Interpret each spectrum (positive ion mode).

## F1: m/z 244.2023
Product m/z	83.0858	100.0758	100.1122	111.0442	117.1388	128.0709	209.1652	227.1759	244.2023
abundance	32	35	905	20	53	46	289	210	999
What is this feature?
[M+H]+ of C12H25N3O2; best candidate, uncertain: N'-(6-aminohexyl)hexanediamide, NCCCCCCNC(=O)CCCCC(N)=O. Estimated probability 0.52. RT = 1.2 min.
Peak assignments: 100.1122 = C6H14N+; 117.1388 = C6H17N2+; 128.0709 = C6H10NO2+; 209.1652 = C12H21N2O+; 227.1759 = C12H23N2O2+; 244.2023 = C12H26N3O2+ (precursor)
Ranked candidates for C12H25N3O2 [M+H]+: N'-(6-aminohexyl)hexanediamide, NCCCCCCNC(=O)CCCCC(N)=O: 0.52; other: 0.48

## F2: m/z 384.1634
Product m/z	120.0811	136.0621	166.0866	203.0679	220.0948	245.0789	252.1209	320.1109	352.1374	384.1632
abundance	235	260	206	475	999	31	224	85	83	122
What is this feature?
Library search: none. Tentative formulas, best first: C14H22N7O6+ (score 0.10, explains 96%). Losses from the precursor: C5H8O4 to 252.1209. By mass alone: 136.0621 C5H6N5+, 120.0811 C8H10N+. Often a marker: 136.0621 (protonated adenine), 120.0811 (phenylalanine immonium); isomers are possible. RT = 1.5 min

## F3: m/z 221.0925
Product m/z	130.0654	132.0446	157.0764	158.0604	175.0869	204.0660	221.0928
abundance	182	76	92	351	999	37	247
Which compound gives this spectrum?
[M+H]+ of C11H12N2O3; best candidate, uncertain: Oxindolylalanine, NC(CC1C(=O)Nc2ccccc21)C(=O)O. Estimated probability 0.64. RT = 1.6 min.
Peak assignments: 130.0654 = C9H8N+; 132.0446 = C8H6NO+; 157.0764 = C10H9N2+; 158.0604 = C10H8NO+; 175.0869 = C10H11N2O+; 221.0928 = C11H13N2O3+ (precursor)
Ranked candidates for C11H12N2O3 [M+H]+: Oxindolylalanine, NC(CC1C(=O)Nc2ccccc21)C(=O)O: 0.64; O=C(O)C1CC2c3ccccc3NOC2N1: 0.04; 2-(3-amino-2-oxo-3,4-dihydro-1H-quinolin-4-yl)acetic acid, NC1C(=O)Nc2ccccc2C1CC(=O)O: 0.04; O=C(O)C1CC2(O)c3ccccc3NC2N1: 0.03; other: 0.25

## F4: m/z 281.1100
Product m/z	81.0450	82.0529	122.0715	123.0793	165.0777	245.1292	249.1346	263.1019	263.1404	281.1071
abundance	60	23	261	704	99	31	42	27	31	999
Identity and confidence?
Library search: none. Tentative formulas, best first: C8H17N4O7+ (score 0.45, explains 67%). By mass alone: 81.0450 C4H5N2+. RT = 1.8 min

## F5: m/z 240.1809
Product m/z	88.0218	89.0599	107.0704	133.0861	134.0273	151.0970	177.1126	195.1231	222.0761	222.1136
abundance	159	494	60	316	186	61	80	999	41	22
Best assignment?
Likely 3,6,9,12-Tetraoxatetradecan-1-ol, CCOCCOCCOCCOCCO (C10H22O5, [M+NH4]+). Estimated probability 0.71. RT = 1.6 min.
Peak assignments: 89.0599 = C4H9O2+; 107.0704 = C4H11O3+ (piece *OCCOCCO); 151.0970 = C6H15O4+ (piece *OCCOCCOCCO); 177.1126 = C8H17O4+; 195.1231 = C8H19O5+
Ranked candidates for C10H22O5 [M+NH4]+: 3,6,9,12-Tetraoxatetradecan-1-ol, CCOCCOCCOCCOCCO: 0.71; other: 0.29

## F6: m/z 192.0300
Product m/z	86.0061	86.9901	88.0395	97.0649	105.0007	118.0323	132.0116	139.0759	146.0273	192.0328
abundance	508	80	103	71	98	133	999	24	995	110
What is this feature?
Ion C6H10NO4S+, likely [M+H]+ of C6H9NO4S; structure open. Likely class: Carboxylic acids and derivatives. Estimated probability 0.86. RT = 1.8 min.
Peak assignments: 86.0061 = C3H4NS+; 86.9901 = C3H3OS+; 88.0395 = C3H6NO2+; 97.0649 = C6H9O+; 105.0007 = C3H5O2S+; 118.0323 = C4H8NOS+; 132.0116 = C4H6NO2S+; 146.0273 = C5H8NO2S+; 192.0328 = C6H10NO4S+ (precursor)

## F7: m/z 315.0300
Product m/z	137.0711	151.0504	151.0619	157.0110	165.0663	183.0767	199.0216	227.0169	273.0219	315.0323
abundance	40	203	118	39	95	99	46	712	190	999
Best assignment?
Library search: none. No formula scored well. By mass alone: 137.0711 C7H9N2O+. RT = 1.4 min

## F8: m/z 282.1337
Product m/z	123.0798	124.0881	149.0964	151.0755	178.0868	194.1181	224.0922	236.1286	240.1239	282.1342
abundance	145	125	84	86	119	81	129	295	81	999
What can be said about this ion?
Best ion formula, uncertain: C14H20NO5+. Estimated probability 0.59. RT = 1.7 min.
Peak assignments: 123.0798 = C8H11O+; 149.0964 = C10H13O+; 151.0755 = C9H11O2+; 178.0868 = C10H12NO2+; 194.1181 = C11H16NO2+; 224.0922 = C11H14NO4+; 236.1286 = C13H18NO3+; 240.1239 = C12H18NO4+; 282.1342 = C14H20NO5+ (precursor)

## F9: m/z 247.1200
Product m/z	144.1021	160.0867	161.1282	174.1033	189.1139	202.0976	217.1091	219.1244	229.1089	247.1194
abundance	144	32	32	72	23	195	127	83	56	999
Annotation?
Ion C12H15N4O2+, likely [M+H]+ of C12H14N4O2; structure open. Estimated probability 0.82. RT = 1.1 min.
Peak assignments: 160.0867 = C9H10N3+; 174.1033 = C10H12N3+; 189.1139 = C10H13N4+; 202.0976 = C11H12N3O+; 217.1091 = C11H13N4O+; 219.1244 = C11H15N4O+; 229.1089 = C12H13N4O+; 247.1194 = C12H15N4O2+ (precursor)

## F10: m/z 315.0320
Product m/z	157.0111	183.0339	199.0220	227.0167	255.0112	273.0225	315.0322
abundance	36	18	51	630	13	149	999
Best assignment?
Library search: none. Tentative formulas, best first: C16H11O5S+ (score 0.37, explains 68%); C11H12ClN4O3S+ (score 0.15, explains 80%). Losses from the precursor: C2H2O to 273.0225. RT = 1.6 min

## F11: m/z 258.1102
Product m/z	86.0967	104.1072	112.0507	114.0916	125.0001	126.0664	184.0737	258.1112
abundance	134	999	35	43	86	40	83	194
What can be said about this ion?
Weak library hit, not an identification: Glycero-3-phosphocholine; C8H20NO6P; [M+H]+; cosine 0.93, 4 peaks. Tentative formulas, best first: C8H21NO6P+ (score 0.53, explains 75%); C10H21KNO4+ (score 0.13, explains 75%). If C8H21NO6P+: peaks explained: 184.0737 C5H15NO4P+, 125.0001 C2H6O4P+, 114.0916 C6H12NO+, 104.1072 C5H14NO+, 86.0967 C5H12N+. RT = 0.7 min

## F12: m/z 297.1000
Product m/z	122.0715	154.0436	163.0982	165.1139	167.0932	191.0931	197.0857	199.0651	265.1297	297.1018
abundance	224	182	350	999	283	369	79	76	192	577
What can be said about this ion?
Ion C12H17N4O3S+, likely [M+H]+ of C12H16N4O3S; structure open. Estimated probability 0.74. RT = 1.6 min.
Peak assignments: 122.0715 = C6H8N3+; 154.0436 = C6H8N3S+; 163.0982 = C8H11N4+; 165.1139 = C8H13N4+; 167.0932 = C7H11N4O+; 191.0931 = C9H11N4O+; 197.0857 = C8H13N4S+; 199.0651 = C7H11N4OS+; 265.1297 = C12H17N4O3+; 297.1018 = C12H17N4O3S+ (precursor)

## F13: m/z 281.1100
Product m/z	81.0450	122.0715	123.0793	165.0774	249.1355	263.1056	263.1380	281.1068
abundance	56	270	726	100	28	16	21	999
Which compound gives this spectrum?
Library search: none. No formula scored well. By mass alone: 81.0450 C4H5N2+. RT = 1.9 min

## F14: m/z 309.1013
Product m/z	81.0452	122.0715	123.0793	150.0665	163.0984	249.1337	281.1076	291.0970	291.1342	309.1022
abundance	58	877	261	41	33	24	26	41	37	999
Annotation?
[M+H]+ of C13H16N4O3S; best candidate, uncertain: cycotiamine, CC(=C1CCOC(=O)S1)N(C=O)Cc1cnc(C)nc1N. Estimated probability 0.52. RT = 1.8 min.
Peak assignments: 81.0452 = C4H5N2+; 122.0715 = C6H8N3+; 123.0793 = C6H9N3+•; 150.0665 = C7H8N3O+; 309.1022 = C13H17N4O3S+ (precursor)
Ranked candidates for C13H16N4O3S [M+H]+: cycotiamine, CC(=C1CCOC(=O)S1)N(C=O)Cc1cnc(C)nc1N: 0.52; other: 0.48

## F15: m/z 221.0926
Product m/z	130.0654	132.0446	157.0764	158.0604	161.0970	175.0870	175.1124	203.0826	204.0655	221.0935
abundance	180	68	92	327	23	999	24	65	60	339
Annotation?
[M+H]+ of C11H12N2O3; best candidate, uncertain: Oxindolylalanine, NC(CC1C(=O)Nc2ccccc21)C(=O)O. Estimated probability 0.64. RT = 1.9 min.
Peak assignments: 130.0654 = C9H8N+; 132.0446 = C8H6NO+; 157.0764 = C10H9N2+; 158.0604 = C10H8NO+; 175.0870 = C10H11N2O+; 203.0826 = C11H11N2O2+; 204.0655 = C11H10NO3+; 221.0935 = C11H13N2O3+ (precursor)
Ranked candidates for C11H12N2O3 [M+H]+: Oxindolylalanine, NC(CC1C(=O)Nc2ccccc21)C(=O)O: 0.64; O=C(O)C1CC2c3ccccc3NOC2N1: 0.04; 2-(3-amino-2-oxo-3,4-dihydro-1H-quinolin-4-yl)acetic acid, NC1C(=O)Nc2ccccc2C1CC(=O)O: 0.04; O=C(O)C1CC2(O)c3ccccc3NC2N1: 0.03; other: 0.25

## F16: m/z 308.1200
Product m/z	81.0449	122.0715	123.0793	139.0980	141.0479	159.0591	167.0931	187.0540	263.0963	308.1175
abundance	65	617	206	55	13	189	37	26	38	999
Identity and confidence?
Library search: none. No formula scored well. By mass alone: 122.0715 C6H8N3+, 81.0449 C4H5N2+. RT = 1.5 min

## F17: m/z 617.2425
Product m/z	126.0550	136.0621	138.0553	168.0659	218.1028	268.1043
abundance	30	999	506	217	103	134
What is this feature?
Best ion formula, uncertain: C24H37N6O13+. Estimated probability 0.86. RT = 1.7 min.
Peak assignments: 136.0621 = C5H6N5+; 138.0553 = C7H8NO2+; 168.0659 = C8H10NO3+; 218.1028 = C9H16NO5+; 268.1043 = C10H14N5O4+

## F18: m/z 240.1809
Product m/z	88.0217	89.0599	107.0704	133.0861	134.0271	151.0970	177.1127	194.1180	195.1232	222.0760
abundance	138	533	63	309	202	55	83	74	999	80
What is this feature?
Ion C10H26NO5+, likely [M+NH4]+ of C10H22O5; structure open. A better scan would help confirm this. Estimated probability 0.85. RT = 1.5 min.
Peak assignments: 89.0599 = C4H9O2+; 107.0704 = C4H11O3+; 151.0970 = C6H15O4+; 177.1127 = C8H17O4+; 195.1232 = C8H19O5+

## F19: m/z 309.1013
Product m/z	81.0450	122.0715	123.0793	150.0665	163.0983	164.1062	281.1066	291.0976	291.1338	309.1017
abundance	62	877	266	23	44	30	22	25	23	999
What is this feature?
[M+H]+ of C13H16N4O3S; best candidate, uncertain: cycotiamine, CC(=C1CCOC(=O)S1)N(C=O)Cc1cnc(C)nc1N. Estimated probability 0.53. RT = 1.9 min.
Peak assignments: 81.0450 = C4H5N2+; 122.0715 = C6H8N3+; 123.0793 = C6H9N3+•; 163.0983 = C8H11N4+; 309.1017 = C13H17N4O3S+ (precursor)
Ranked candidates for C13H16N4O3S [M+H]+: cycotiamine, CC(=C1CCOC(=O)S1)N(C=O)Cc1cnc(C)nc1N: 0.53; other: 0.47

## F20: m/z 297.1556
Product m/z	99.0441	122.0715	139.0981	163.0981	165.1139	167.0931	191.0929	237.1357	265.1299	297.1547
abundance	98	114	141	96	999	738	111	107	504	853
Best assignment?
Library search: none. Tentative formulas, best first: C13H21N4O4+ (score 0.65, explains 85%). Top candidate: [M+H]+ of C13H20N4O4. If C13H21N4O4+: fragment formulas: 265.1299 C12H17N4O3+, 237.1357 C11H17N4O2+, 191.0929 C9H11N4O+, 167.0931 C7H11N4O+, 165.1139 C8H13N4+, 163.0981 C8H11N4+, 139.0981 C6H11N4+, 122.0715 C6H8N3+, 99.0441 C5H7O2+. Losses from the precursor: CH4O to 265.1299, C2H4O2 to 237.1357, C5H8O4 to 165.1139. RT = 1.7 min

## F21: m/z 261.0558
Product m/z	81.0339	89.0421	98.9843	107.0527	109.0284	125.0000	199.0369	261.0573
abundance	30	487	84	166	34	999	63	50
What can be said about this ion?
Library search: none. Tentative formulas, best first: C7H18O6PS+ (score 0.22, explains 96%); C12H14NaO3S+ (score 0.11, explains 96%); C9H18KO4S+ (score 0.08, explains 96%). RT = 0.7 min

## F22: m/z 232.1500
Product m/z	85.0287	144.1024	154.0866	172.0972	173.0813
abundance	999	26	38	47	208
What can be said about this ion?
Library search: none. No formula scored well. RT = 1.7 min

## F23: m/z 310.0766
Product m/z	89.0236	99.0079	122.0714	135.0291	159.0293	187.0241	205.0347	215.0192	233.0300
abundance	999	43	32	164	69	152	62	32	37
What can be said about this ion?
Best ion formula, uncertain: C10H16NO10+. Estimated probability 0.61. RT = 1.4 min.
Peak assignments: 89.0236 = C3H5O3+; 99.0079 = C4H3O3+; 135.0291 = C4H7O5+; 159.0293 = C6H7O5+; 187.0241 = C7H7O6+; 205.0347 = C7H9O7+
Ranked candidates for C10H12O10 [M+NH4]+: CC(=O)OC(CC(=O)OC(CC(=O)O)C(=O)O)C(=O)O (in silico): 0.06; CC(=O)OC(CC(=O)O)C(=O)OC(CC(=O)O)C(=O)O (in silico): 0.05; CC(=O)OC(CC(=O)O)C(=O)OC(=O)C(O)CC(=O)O: 0.04; other: 0.85

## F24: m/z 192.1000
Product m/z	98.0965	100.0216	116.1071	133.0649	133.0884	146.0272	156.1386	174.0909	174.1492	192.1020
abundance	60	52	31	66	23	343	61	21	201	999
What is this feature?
Best ion formula, uncertain: C11H14NO2+. RT = 0.7 min

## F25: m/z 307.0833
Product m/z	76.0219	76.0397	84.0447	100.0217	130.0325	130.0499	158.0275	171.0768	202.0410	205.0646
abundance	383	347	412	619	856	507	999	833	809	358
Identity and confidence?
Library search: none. No formula scored well. By mass alone: 84.0447 C4H6NO+, 76.0397 C2H6NO2+. Often a marker: 84.0447 (glutamate or glutamine fragment); isomers are possible. RT = 1.0 min

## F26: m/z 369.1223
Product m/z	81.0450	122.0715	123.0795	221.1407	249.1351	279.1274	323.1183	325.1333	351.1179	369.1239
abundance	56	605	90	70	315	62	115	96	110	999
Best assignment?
Best ion formula, uncertain: C15H21N4O5S+. A better scan would help confirm this. Estimated probability 0.77. RT = 1.3 min.
Peak assignments: 81.0450 = C4H5N2+; 122.0715 = C6H8N3+; 123.0795 = C6H9N3+•; 221.1407 = C11H17N4O+; 249.1351 = C12H17N4O2+; 279.1274 = C13H19N4OS+; 323.1183 = C14H19N4O3S+; 325.1333 = C14H21N4O3S+; 369.1239 = C15H21N4O5S+ (precursor)

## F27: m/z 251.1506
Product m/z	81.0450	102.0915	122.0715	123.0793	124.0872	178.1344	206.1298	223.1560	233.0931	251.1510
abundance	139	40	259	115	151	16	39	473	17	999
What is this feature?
Ion C12H19N4O2+, likely [M+H]+ of C12H18N4O2; structure open. Estimated probability 0.74. RT = 1.8 min.
Peak assignments: 81.0450 = C4H5N2+; 102.0915 = C5H12NO+; 122.0715 = C6H8N3+; 123.0793 = C6H9N3+•; 124.0872 = C6H10N3+; 206.1298 = C11H16N3O+; 223.1560 = C11H19N4O+; 251.1510 = C12H19N4O2+ (precursor)
Ranked candidates for C12H18N4O2 [M+H]+: CC(=CCCO)N(C=O)Cc1cnc(C)nc1N: 0.19; CCC(=O)C(C)N(C=O)Cc1cnc(C)nc1N (in silico): 0.09; other: 0.72

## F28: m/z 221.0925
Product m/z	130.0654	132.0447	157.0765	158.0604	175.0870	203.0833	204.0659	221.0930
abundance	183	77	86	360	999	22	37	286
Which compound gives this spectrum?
[M+H]+ of C11H12N2O3; best candidate, uncertain: Oxindolylalanine, NC(CC1C(=O)Nc2ccccc21)C(=O)O. Likely class: Indoles and derivatives. Estimated probability 0.64. RT = 1.4 min.
Peak assignments: 130.0654 = C9H8N+; 132.0447 = C8H6NO+; 157.0765 = C10H9N2+; 158.0604 = C10H8NO+; 175.0870 = C10H11N2O+; 221.0930 = C11H13N2O3+ (precursor)
Ranked candidates for C11H12N2O3 [M+H]+: Oxindolylalanine, NC(CC1C(=O)Nc2ccccc21)C(=O)O: 0.64; O=C(O)C1CC2c3ccccc3NOC2N1: 0.04; 2-(3-amino-2-oxo-3,4-dihydro-1H-quinolin-4-yl)acetic acid, NC1C(=O)Nc2ccccc2C1CC(=O)O: 0.04; O=C(O)C1CC2(O)c3ccccc3NC2N1: 0.03; other: 0.25

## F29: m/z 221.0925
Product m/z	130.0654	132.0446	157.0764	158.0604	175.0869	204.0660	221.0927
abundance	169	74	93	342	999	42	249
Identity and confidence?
[M+H]+ of C11H12N2O3; best candidate, uncertain: Oxindolylalanine, NC(CC1C(=O)Nc2ccccc21)C(=O)O. Likely class: Indoles and derivatives. Estimated probability 0.64. RT = 1.5 min.
Peak assignments: 130.0654 = C9H8N+; 132.0446 = C8H6NO+; 157.0764 = C10H9N2+; 158.0604 = C10H8NO+; 175.0869 = C10H11N2O+; 204.0660 = C11H10NO3+; 221.0927 = C11H13N2O3+ (precursor)
Ranked candidates for C11H12N2O3 [M+H]+: Oxindolylalanine, NC(CC1C(=O)Nc2ccccc21)C(=O)O: 0.64; O=C(O)C1CC2c3ccccc3NOC2N1: 0.04; 2-(3-amino-2-oxo-3,4-dihydro-1H-quinolin-4-yl)acetic acid, NC1C(=O)Nc2ccccc2C1CC(=O)O: 0.04; O=C(O)C1CC2(O)c3ccccc3NC2N1: 0.03; other: 0.25

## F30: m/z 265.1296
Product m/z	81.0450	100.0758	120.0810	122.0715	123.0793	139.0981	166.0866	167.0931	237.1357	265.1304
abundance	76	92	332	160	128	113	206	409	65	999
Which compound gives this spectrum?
Best ion formula, uncertain: C12H17N4O3+. A better scan would help confirm this. Estimated probability 0.89. RT = 1.5 min.
Peak assignments: 81.0450 = C4H5N2+; 100.0758 = C5H10NO+; 120.0810 = C8H10N+; 122.0715 = C6H8N3+; 123.0793 = C6H9N3+•; 139.0981 = C6H11N4+; 166.0866 = C9H12NO2+; 167.0931 = C7H11N4O+; 237.1357 = C11H17N4O2+; 265.1304 = C12H17N4O3+ (precursor)

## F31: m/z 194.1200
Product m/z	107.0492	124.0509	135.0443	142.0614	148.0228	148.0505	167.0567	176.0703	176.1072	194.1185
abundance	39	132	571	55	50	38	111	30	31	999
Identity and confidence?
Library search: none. No formula scored well. RT = 1.1 min

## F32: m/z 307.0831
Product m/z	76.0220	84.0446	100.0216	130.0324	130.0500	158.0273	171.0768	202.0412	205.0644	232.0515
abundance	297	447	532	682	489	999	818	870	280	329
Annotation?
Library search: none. No formula scored well. Losses from the precursor: C2H5NO2 to 232.0515. By mass alone: 84.0446 C4H6NO+. Often a marker: 84.0446 (glutamate or glutamine fragment); isomers are possible. RT = 1.3 min

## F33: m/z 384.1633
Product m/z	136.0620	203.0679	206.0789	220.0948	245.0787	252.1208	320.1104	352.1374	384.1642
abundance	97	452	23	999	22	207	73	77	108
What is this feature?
Best ion formula, uncertain: C16H27NNaO8+. Another ion of the same compound would help confirm this. Estimated probability 0.60. RT = 1.6 min.
Peak assignments: 203.0679 = C10H12NaO3+; 220.0948 = C10H15NNaO3+; 252.1208 = C11H19NNaO4+; 352.1374 = C15H23NNaO7+; 384.1642 = C16H27NNaO8+ (precursor)

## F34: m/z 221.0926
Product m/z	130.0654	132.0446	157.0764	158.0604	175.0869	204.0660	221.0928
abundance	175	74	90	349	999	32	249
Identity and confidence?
[M+H]+ of C11H12N2O3; best candidate, uncertain: Oxindolylalanine, NC(CC1C(=O)Nc2ccccc21)C(=O)O. Estimated probability 0.64. RT = 1.7 min.
Peak assignments: 130.0654 = C9H8N+; 132.0446 = C8H6NO+; 157.0764 = C10H9N2+; 158.0604 = C10H8NO+; 175.0869 = C10H11N2O+; 221.0928 = C11H13N2O3+ (precursor)
Ranked candidates for C11H12N2O3 [M+H]+: Oxindolylalanine, NC(CC1C(=O)Nc2ccccc21)C(=O)O: 0.64; O=C(O)C1CC2c3ccccc3NOC2N1: 0.04; 2-(3-amino-2-oxo-3,4-dihydro-1H-quinolin-4-yl)acetic acid, NC1C(=O)Nc2ccccc2C1CC(=O)O: 0.04; O=C(O)C1CC2(O)c3ccccc3NC2N1: 0.03; other: 0.25

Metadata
Sample origin: Pseudo-nitzschia delicatissima
Mass spectrometer: Q-Exactive
Extract: unfiltered
Material: culture dissolved organic matter
Title: Pseudonitzschia Metabolomes
